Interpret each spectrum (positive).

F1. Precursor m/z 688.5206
57.070:387[C4H9+] 58.074:25 69.070:68[C5H9+] 71.086:333[C5H11+] 73.029:28 73.065:67[C4H9O+] 85.101:242[C6H13+] 87.044:133[C4H7O2+] 89.060:999[C4H9O2+] 90.063:48 91.889:28 97.101:48[C7H13+] 99.117:47[C7H15+] 111.117:24 113.132:22 117.091:60[C6H13O2+] 131.071:29 133.086:538[C6H13O3+] 134.089:43 177.112:115[C8H17O4+] 313.964:21 686.381:25
What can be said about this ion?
[M+NH4]+ of C34H70O12; a weak lead is CCCCCCCCCCCCOCCOCCOCCOCCOCCOCCOCCOCCOCCOCCOCCO or something close to it. Class: Organooxygen compounds. RT = 5.6 min.
Chance of each structure for C34H70O12 [M+NH4]+: 0.57 CCCCCCCCCCCCOCCOCCOCCOCCOCCOCCOCCOCCOCCOCCOCCO; 0.43 not listed

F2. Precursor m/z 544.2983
68.044:34 74.943:34 87.044:42[C4H7O2+] 89.060:113[C4H9O2+] 90.977:41 91.887:62 91.890:72 120.045:51[C7H6NO+] 133.086:47[C6H13O3+] 153.189:40 238.103:124[C7H16N3O6+] 320.144:201 338.155:356[C12H24N3O8+] 339.159:94 341.206:177 346.124:63[C13H20N3O8+] 380.202:999[C15H30N3O8+] 381.206:274 389.197:44 406.181:155[C16H28N3O9+] 499.239:149[C22H35N4O9+ loss of C2H7N] 522.352:55
Identity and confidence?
Tentative composition C24H42N5O9+. The call may need more than this one scan. RT = 5.4 min

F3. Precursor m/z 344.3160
64.030:28 70.065:123[C4H8N+] 80.948:30 83.086:33 88.076:999[C4H10NO+] 89.060:69 89.079:51 90.977:150 95.085:41[C7H11+] 106.086:214[C4H12NO2+] 107.069:29 109.101:36 121.101:38 133.086:52 140.068:41 147.057:28 149.060:101 163.075:161 201.793:27 283.264:363[C18H35O2+ loss of C2H7NO] 284.267:59 344.316:296[precursor]
What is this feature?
[M+H]+ of C20H41NO3; a weak lead is N,N-bis(2-hydroxyethyl)hexadecanamide, CCCCCCCCCCCCCCCC(=O)N(CCO)CCO or something close to it. Class: Fatty Acyls. RT = 5.3 min.
Chance of each structure for C20H41NO3 [M+H]+: 0.63 N,N-bis(2-hydroxyethyl)hexadecanamide, CCCCCCCCCCCCCCCC(=O)N(CCO)CCO; 0.04 2-(2-hydroxyethylamino)ethyl hexadecanoate, CCCCCCCCCCCCCCCC(=O)OCCNCCO (in silico); 0.33 not listed

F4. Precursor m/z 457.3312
81.070:155[C6H9+] 90.977:85 91.888:123 95.086:130[C7H11+] 101.852:71 107.086:104[C8H11+] 119.086:133[C9H11+] 121.101:121[C9H13+] 128.954:99 133.101:95[C10H13+] 135.117:129[C10H15+] 161.132:71[C12H17+] 165.128:114[C11H17O+] 175.149:205[C13H19+] 189.164:139[C14H21+] 194.936:67 217.159:61[C15H21O+] 235.170:73[C15H23O2+] 262.923:81 291.160:61[C17H23O4+] 373.120:65 457.331:999[precursor]
Identity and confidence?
C29H45O4+; most likely C29H44O4 as [M+H]+. No structure assigned. RT = 5.5 min.
Chance of each structure for C29H44O4 [M+H]+: 0.38 CC12CCC(C(=O)O)CC1C1=CC(=O)C3C4(C)CCC(O)C(C)(C)C4CCC3(C)C1(C)CC2; 0.14 CC1(C(=O)O)CCC2(C)CCC3C(=CC(=O)C4C3(C)CCC3C(C)(C)C(O)CCC34C)C2C1; 0.05 CC1C(O)CCC2(C)C1CCC1(C)C2C(=O)C=C2C3CC(C)(C(=O)O)CCC3(C)CCC21C; 0.04 CC1(C(=O)O)CCC2(C)CCC3(C)C(=CC(=O)C4C3CCC3C(C)(C)C(O)CCC43C)C2C1; 0.39 not listed

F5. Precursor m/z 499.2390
55.055:43[C4H7+] 83.049:24 92.049:29 101.060:48[C5H9O2+] 120.045:53[C7H6NO+] 238.103:150[C16H13FN+] 239.106:28 276.118:30 280.150:27 292.149:23 306.129:32 320.144:190 321.148:43 338.155:410 339.158:95 346.124:40[C22H17FNO2+] 380.202:999 381.205:282 382.208:22 406.181:174 407.184:47 499.238:50[precursor]
Identity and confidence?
[M+H]+ of C31H31FN2O3, probably CC(C)c1c(C(=O)Nc2ccccc2)c(-c2ccccc2)c(-c2ccc(F)cc2)n1CCCCC(=O)O. Class: Pyrroles. RT = 5.4 min.
Chance of each structure for C31H31FN2O3 [M+H]+: 0.74 CC(C)c1c(C(=O)Nc2ccccc2)c(-c2ccccc2)c(-c2ccc(F)cc2)n1CCCCC(=O)O; 0.26 not listed

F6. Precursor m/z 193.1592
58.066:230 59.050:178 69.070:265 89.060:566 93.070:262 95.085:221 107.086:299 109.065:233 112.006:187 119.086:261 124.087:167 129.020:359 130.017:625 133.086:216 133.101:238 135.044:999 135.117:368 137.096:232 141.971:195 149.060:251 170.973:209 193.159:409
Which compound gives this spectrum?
Tentative composition C13H21O+. Much of the strong signal is not assigned to this ion. RT = 5.4 min

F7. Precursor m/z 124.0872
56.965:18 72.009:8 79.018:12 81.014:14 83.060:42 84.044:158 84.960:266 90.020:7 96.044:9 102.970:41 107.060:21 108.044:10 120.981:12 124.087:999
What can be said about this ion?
Tentative composition C6H10N3+. May be an in-source fragment. RT = 5.4 min

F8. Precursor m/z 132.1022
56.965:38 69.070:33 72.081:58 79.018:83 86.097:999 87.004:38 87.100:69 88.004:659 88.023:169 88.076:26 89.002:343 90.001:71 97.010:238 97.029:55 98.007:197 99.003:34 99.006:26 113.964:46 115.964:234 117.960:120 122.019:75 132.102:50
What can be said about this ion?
C6H14NO2+; most likely C6H13NO2 as [M+H]+. No structure assigned. Much of the strong signal is not assigned to this ion. RT = 5.3 min

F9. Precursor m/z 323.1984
57.070:21 97.101:31 109.005:40[C2H6O3P+] 128.954:21 137.000:999[C3H6O4P+] 138.004:29 155.010:159[C3H8O5P+] 193.063:40 211.073:219[C7H16O5P+] 267.136:70[C11H24O5P+ loss of C4H8] 282.315:27 323.199:24[precursor]
Which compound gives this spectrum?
[M+H]+ of C15H31O5P, probably butyl 3-dibutoxyphosphorylpropanoate, CCCCOC(=O)CCP(=O)(OCCCC)OCCCC. Class: Organic phosphonic acids and derivatives. RT = 5.3 min.
Chance of each structure for C15H31O5P [M+H]+: 0.72 butyl 3-dibutoxyphosphorylpropanoate, CCCCOC(=O)CCP(=O)(OCCCC)OCCCC; 0.28 not listed

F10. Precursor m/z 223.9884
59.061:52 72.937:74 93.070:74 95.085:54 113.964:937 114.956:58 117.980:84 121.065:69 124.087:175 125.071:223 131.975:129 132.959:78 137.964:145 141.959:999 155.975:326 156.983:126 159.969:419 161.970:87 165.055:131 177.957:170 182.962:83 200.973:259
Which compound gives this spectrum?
Reads as inorganic or metal-containing ion. RT = 5.3 min

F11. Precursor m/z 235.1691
57.070:146[C4H9+] 79.964:33 90.977:91 91.888:40 172.978:62 179.107:252[C11H15O2+ loss of C4H8] 193.957:30 235.169:999[precursor]
Identity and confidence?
[M+H]+ of C15H22O2, probably 3,5-Ditert-butyl-4-hydroxybenzaldehyde, CC(C)(C)c1cc(C=O)cc(C(C)(C)C)c1O. RT = 5.4 min.
Chance of each structure for C15H22O2 [M+H]+: 0.83 3,5-Ditert-butyl-4-hydroxybenzaldehyde, CC(C)(C)c1cc(C=O)cc(C(C)(C)C)c1O; 0.08 3,5-Di-tert-butylsalicylaldehyde, CC(C)(C)c1cc(C=O)c(O)c(C(C)(C)C)c1; 0.09 not listed

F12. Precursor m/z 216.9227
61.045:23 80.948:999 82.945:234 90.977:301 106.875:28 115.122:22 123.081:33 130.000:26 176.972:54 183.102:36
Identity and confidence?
Likely salt cluster ion: C2O2ClF3Na3+. RT = 5.2 min

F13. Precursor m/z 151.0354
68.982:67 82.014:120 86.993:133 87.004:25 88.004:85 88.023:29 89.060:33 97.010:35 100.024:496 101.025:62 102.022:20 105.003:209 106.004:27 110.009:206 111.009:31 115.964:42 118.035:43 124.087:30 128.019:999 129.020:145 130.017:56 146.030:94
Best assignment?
Likely magnesium adduct ion: MgC5H7N2O2+. RT = 5.4 min

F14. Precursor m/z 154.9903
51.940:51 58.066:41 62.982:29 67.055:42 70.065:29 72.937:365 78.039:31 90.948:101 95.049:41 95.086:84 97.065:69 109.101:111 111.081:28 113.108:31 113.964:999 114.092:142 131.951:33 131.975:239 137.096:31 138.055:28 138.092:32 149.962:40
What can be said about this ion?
Likely iron adduct ion: FeC4H7N2O+. RT = 5.4 min

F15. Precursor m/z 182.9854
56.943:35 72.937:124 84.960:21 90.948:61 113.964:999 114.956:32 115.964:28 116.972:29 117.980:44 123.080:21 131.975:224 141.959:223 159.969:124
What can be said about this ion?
Reads as inorganic or metal-containing ion. RT = 5.5 min

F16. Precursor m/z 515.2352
55.055:28 101.060:43[C5H9O2+] 108.045:60[C6H6NO+] 136.040:83[C7H6NO2+] 238.103:137[C16H13FN+] 251.123:52[C18H16F+] 277.102:32 279.119:29 280.150:32 306.128:45 320.145:214 321.148:52 338.155:440 339.159:120 346.124:41[C22H17FNO2+] 362.118:24 380.202:999 381.205:282 394.181:54 406.181:282 407.185:82 515.236:39[precursor]
Annotation?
C31H32FN2O4+; most likely C31H31FN2O4 as [M+H]+. No structure assigned. RT = 5.3 min.
Chance of each structure for C31H31FN2O4 [M+H]+: 0.16 CC(C)c1c(C(=O)Nc2ccc(O)cc2)c(-c2ccccc2)c(-c2ccc(F)cc2)n1CCCCC(=O)O (in silico); 0.84 not listed

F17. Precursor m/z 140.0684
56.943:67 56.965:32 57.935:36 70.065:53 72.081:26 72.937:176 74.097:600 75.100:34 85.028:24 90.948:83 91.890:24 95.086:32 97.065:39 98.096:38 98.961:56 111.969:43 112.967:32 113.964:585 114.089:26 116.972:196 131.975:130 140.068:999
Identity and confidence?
By mass alone: 70.065 C4H8N+. RT = 5.5 min

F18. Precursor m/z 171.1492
55.055:72[C4H7+] 69.070:47[C5H9+] 72.045:147[C3H6NO+ loss of C6H13N] 72.081:44[C4H10N+ loss of C5H9NO] 83.086:56[C6H11+ loss of C3H8N2O] 88.953:232 89.071:271[C3H9N2O+ loss of C6H10] 100.112:999[C6H14N+ loss of C3H5NO] 101.115:73 109.101:53[C8H13+ loss of CH6N2O] 111.080:101[C7H11O+ loss of C2H8N2] 122.019:138 125.096:48[C8H13O+ loss of CH6N2] 126.055:47 128.144:76[C8H18N+ loss of HNCO] 130.967:54 132.004:69 148.028:53 148.977:82 149.941:56 150.014:252 171.149:286[precursor]
Annotation?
C9H19N2O+; most likely C9H18N2O as [M+H]+. No structure assigned. RT = 5.3 min

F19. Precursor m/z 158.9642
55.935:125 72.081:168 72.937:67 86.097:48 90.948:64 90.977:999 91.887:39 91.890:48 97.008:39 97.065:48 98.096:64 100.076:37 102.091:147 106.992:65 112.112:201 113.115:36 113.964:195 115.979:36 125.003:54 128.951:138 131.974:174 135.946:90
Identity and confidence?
Reads as inorganic or metal-containing ion. RT = 5.5 min

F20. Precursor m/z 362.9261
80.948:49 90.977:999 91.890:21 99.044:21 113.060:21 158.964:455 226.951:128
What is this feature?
Reads as inorganic or metal-containing ion. RT = 5.4 min

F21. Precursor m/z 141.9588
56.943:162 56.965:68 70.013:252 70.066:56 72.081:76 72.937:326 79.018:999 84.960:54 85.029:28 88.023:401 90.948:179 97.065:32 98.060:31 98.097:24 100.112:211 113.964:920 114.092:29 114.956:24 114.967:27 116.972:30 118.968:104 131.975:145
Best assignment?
Reads as inorganic or metal-containing ion. RT = 5.5 min

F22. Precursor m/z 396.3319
57.070:162[C4H9+] 71.086:249[C5H11+] 73.065:77[C4H9O+] 85.101:235[C6H13+] 89.060:999[C4H9O2+] 90.063:58 123.042:68 123.081:64[C8H11O+] 133.086:401[C6H13O3+] 134.090:52 239.148:187[C10H23O6+] 281.167:55 357.147:123 379.306:160[C20H43O6+ loss of NH3]
Annotation?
[M+NH4]+ of C20H42O6; a weak lead is 2-[2-[2-[2-(2-decoxyethoxy)ethoxy]ethoxy]ethoxy]ethanol, CCCCCCCCCCOCCOCCOCCOCCOCCO or something close to it. Class: Organooxygen compounds. RT = 5.4 min.
Chance of each structure for C20H42O6 [M+NH4]+: 0.51 2-[2-[2-[2-(2-decoxyethoxy)ethoxy]ethoxy]ethoxy]ethanol, CCCCCCCCCCOCCOCCOCCOCCOCCO; 0.06 CCCCC(C)CCCCOCCOCCOCCOCCOCCO; 0.05 CCCCCCC(C)CCOCCOCCOCCOCCOCCO; 0.04 CC(C)CCCCCCCOCCOCCOCCOCCOCCO; 0.04 CCCCCC(C)CCCOCCOCCOCCOCCOCCO; 0.30 not listed
